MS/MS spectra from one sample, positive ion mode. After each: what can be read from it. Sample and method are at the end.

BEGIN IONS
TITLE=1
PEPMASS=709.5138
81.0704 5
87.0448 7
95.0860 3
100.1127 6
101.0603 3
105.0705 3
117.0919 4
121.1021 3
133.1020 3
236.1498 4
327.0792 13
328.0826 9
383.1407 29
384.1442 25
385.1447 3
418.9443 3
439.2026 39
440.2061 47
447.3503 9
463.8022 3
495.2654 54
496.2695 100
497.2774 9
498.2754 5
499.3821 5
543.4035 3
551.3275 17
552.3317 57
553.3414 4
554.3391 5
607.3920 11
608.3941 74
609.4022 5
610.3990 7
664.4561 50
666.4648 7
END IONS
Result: By mass alone: 100.1127 C6H14N+, 87.0448 C4H7O2+. No confident formula. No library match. RT = 729 s

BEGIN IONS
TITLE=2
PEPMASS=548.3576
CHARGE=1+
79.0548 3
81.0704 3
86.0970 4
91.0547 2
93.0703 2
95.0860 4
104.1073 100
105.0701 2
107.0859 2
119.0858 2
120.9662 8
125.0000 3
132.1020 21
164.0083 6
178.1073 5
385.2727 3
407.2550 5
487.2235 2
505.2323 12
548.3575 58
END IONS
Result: By mass alone: 132.1020 C6H14NO2+, 104.1073 C5H14NO+. No confident formula. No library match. RT = 594 s

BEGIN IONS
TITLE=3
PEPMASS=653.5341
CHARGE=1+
79.0549 20 C6H7+
81.0705 72 C6H9+
83.0862 23 C6H11+
91.0545 9 C7H7+
93.0702 27 C7H9+
95.0860 80 C7H11+
97.1017 18 C7H13+
105.0701 15 C8H9+
107.0859 24 C8H11+
109.1014 40 C8H13+
111.0808 7 C7H11O+
111.1169 8 C8H15+
119.0856 24 C9H11+
121.1015 32 C9H13+
123.1171 24 C9H15+
131.0857 10 C10H11+
133.1008 22 C10H13+
135.1170 23 C10H15+
137.1326 10 C10H17+
145.1009 10 C11H13+
147.1167 14 C11H15+
149.1327 14 C11H17+
159.1168 7 C12H15+
161.1323 15 C12H17+
163.1485 12 C12H19+
175.1479 9 C13H19+
177.1636 6 C13H21+
243.2105 9 C18H27+
245.2257 11
261.2206 12
263.2354 18
335.2583 8 C21H35O3+
337.2733 94
339.2885 15
599.5040 100 C39H67O4+ (loss of 3 H2O)
617.5145 46 C39H69O5+ (loss of 2 H2O)
END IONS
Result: Ion formula probably C39H73O7+. RT = 724 s

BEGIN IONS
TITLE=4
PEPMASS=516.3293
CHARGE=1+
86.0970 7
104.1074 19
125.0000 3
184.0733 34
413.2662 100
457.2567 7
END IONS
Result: By mass alone: 104.1074 C5H14NO+, 86.0970 C5H12N+. Candidate ion formulas, none certain: C23H51NO9P+ (score 0.45, explains 91%); C28H47NNaO6+ (score 0.20, explains 91%). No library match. RT = 580 s

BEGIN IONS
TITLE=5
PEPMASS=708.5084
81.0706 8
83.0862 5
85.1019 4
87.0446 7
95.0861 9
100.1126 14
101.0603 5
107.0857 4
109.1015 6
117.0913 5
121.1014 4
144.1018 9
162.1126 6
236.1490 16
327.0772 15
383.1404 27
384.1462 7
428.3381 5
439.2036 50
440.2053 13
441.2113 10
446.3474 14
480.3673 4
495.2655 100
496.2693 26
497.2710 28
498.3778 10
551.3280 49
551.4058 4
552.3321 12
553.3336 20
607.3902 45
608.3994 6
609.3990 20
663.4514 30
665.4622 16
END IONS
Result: Mass differences fit C2H7N to 663.4514. By mass alone: 162.1126 C7H16NO3+, 109.1015 C8H13+, 100.1126 C6H14N+, 95.0861 C7H11+, 87.0446 C4H7O2+, 81.0706 C6H9+. No confident formula. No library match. RT = 723 s

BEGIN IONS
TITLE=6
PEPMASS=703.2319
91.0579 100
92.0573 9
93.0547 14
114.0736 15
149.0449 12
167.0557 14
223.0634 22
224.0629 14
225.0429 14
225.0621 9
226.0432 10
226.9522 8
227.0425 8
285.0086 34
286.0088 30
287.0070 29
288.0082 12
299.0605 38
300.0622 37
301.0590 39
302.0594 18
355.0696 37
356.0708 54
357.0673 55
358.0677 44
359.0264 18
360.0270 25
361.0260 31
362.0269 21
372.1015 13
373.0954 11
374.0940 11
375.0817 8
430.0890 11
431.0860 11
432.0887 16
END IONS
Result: By mass alone: 149.0449 C5H9O5+, 93.0547 C3H9O3+. No confident formula. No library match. RT = 770 s

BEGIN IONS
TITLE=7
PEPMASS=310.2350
79.0548 13 C6H7+
80.0501 9 C5H6N+
81.0705 74 C6H9+
83.0863 9 C6H11+
86.0606 34 C4H8NO+
91.0548 10 C7H7+
93.0704 12 C7H9+
94.0657 8 C6H8N+
95.0494 5 C6H7O+
95.0860 39 C7H11+
97.1014 5 C7H13+
105.0702 13 C8H9+
107.0858 15 C8H11+
109.1015 20 C8H13+
119.0858 11 C9H11+ (loss of C7H22NNaO3)
121.1014 14 C9H13+ (loss of C7H20NNaO3)
123.1172 13 C9H15+ (loss of C7H18NNaO3)
131.0855 11 C10H11+ (loss of C6H22NNaO3)
133.1013 12 C10H13+ (loss of C6H20NNaO3)
135.1170 11 C10H15+ (loss of C6H18NNaO3)
145.1011 15 C11H13+ (loss of C5H20NNaO3)
147.1167 7 C11H15+ (loss of C5H18NNaO3)
149.0961 7 C10H13O+ (loss of C6H20NNaO2)
159.1166 11 C12H15+ (loss of C4H18NNaO3)
163.1115 8 C11H15O+ (loss of C5H18NNaO2)
179.1798 7 C13H23+ (loss of C3H10NNaO3)
191.1066 8
203.1792 5 C15H23+ (loss of CH10NNaO3)
247.1685 6
257.2258 5
265.1796 68
274.2528 11
275.1631 7
292.2634 33
293.1738 5
310.2348 100 precursor
END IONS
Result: [M+Na]+ of C16H33NO3; a weak lead is Lauryl diethanolamide, CCCCCCCCCCCC(=O)N(CCO)CCO or something close to it. Another ion of the same compound would help confirm this. RT = 579 s

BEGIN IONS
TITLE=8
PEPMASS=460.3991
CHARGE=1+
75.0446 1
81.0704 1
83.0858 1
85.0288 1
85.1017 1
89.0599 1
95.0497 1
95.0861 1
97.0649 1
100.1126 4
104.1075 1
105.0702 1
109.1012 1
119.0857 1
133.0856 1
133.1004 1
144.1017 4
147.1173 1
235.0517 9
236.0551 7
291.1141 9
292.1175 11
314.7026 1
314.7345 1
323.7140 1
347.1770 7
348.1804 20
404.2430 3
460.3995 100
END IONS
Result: By mass alone: 119.0857 C9H11+, 100.1126 C6H14N+, 95.0861 C7H11+, 95.0497 C6H7O+, 89.0599 C4H9O2+, 85.1017 C6H13+, 85.0288 C4H5O2+, 81.0704 C6H9+, 75.0446 C3H7O2+. No confident formula. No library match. RT = 705 s

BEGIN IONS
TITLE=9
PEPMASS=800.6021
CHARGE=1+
86.0969 6 C5H12N+
104.1073 100 C5H14NO+
132.1019 22 C6H14NO2+
178.1074 4
800.6035 47 precursor
END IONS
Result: Ion formula probably C48H82NO8+. RT = 776 s

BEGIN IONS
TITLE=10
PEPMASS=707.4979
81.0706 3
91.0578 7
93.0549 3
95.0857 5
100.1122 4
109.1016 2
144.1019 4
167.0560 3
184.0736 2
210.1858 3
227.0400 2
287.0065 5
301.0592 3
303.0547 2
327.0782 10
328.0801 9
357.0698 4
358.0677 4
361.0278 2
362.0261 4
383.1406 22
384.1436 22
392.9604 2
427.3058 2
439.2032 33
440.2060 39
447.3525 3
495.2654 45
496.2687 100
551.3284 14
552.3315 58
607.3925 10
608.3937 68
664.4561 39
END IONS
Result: Candidate ion formulas, none certain: C36H72N2O9P+ (score 0.08, explains 75%). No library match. RT = 721 s

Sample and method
Source given for the study: environmental samples
Acquired on: Q Exactive
Preparation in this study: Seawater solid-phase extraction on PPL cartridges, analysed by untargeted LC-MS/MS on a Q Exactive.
Extract: PPL solid-phase extraction
Material: coastal sea water DOM
Title: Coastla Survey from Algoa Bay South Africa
